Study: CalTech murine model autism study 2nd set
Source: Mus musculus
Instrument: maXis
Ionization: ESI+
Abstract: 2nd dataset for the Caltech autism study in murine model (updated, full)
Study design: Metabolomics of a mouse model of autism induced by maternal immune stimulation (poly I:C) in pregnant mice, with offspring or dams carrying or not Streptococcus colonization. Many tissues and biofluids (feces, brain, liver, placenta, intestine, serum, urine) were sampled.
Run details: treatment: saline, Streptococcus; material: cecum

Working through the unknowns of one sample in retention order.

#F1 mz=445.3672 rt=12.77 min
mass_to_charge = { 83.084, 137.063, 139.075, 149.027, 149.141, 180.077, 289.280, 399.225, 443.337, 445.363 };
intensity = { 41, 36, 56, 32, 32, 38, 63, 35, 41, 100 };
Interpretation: Tentative composition C29H49O3+.

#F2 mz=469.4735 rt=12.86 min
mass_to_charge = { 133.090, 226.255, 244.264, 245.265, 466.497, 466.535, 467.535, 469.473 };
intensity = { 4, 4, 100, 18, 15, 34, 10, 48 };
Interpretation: Tentative composition C29H61N2O2+.

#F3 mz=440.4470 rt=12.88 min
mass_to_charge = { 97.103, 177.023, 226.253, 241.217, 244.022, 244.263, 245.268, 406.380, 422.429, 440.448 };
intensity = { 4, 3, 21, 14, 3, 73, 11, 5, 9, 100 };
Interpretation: Assigned ions: 244.263 C15H34NO+, 241.217 C15H29O2+, 226.253 C15H32N+, 97.103 C7H13+. Tentative composition C28H58NO2+.

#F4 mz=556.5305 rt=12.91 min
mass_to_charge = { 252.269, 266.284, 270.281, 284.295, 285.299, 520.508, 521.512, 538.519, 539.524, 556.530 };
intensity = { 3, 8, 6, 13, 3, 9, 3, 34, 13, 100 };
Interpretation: Mass differences fit H2O to 538.519, 2 H2O to 520.508. Likely the lipid Cer 34:0;O3 (C34H69NO4, [M+H]+).

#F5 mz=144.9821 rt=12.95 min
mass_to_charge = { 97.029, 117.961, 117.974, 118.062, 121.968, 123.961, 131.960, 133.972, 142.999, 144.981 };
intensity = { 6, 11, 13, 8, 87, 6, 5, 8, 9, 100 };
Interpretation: Reads as inorganic or metal-containing ion.

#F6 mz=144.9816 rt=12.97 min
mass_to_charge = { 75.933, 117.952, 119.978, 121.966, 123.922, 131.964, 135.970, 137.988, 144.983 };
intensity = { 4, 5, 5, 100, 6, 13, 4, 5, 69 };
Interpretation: Reads as inorganic or metal-containing ion. A better scan would help confirm this.

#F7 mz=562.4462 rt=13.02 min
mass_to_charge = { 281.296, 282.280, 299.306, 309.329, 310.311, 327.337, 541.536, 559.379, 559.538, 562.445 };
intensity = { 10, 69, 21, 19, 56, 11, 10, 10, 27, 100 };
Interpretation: Tentative composition C32H61NNaO5+. Another ion of the same compound would help confirm this.

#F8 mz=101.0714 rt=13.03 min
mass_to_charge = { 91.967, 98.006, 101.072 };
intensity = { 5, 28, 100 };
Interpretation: Tentative composition C4H9N2O+. A better scan would help confirm this.

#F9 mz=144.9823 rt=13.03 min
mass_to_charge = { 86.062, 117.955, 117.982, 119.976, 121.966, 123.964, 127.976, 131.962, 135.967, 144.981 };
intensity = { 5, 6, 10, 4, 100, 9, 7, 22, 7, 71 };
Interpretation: Reads as inorganic or metal-containing ion.

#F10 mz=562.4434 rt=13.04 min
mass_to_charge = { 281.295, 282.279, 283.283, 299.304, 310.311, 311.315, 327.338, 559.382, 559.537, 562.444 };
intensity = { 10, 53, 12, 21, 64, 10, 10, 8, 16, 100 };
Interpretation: Tentative composition C32H61NNaO5+. Another ion of the same compound would help confirm this.

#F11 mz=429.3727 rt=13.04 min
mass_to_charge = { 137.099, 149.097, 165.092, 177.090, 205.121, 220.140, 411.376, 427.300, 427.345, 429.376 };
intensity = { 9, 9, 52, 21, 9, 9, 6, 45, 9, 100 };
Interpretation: The ion is C29H49O2+.

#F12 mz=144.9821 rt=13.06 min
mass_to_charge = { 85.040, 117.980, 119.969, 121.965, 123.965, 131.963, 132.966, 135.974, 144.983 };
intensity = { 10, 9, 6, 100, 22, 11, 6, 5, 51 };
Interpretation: Reads as inorganic or metal-containing ion.

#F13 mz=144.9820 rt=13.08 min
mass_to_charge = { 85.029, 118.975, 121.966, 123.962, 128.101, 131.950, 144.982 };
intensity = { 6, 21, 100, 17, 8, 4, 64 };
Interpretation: Reads as inorganic or metal-containing ion. A better scan would help confirm this.

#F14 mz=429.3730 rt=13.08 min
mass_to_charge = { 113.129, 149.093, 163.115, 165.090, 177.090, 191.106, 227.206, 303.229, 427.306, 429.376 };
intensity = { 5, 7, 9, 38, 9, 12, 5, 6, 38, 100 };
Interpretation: The ion is C29H49O2+. A better scan would help confirm this.

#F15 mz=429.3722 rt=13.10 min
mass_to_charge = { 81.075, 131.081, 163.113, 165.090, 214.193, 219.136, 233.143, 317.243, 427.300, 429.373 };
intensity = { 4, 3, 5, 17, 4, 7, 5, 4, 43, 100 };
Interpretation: The ion is C29H49O2+. A better scan would help confirm this.
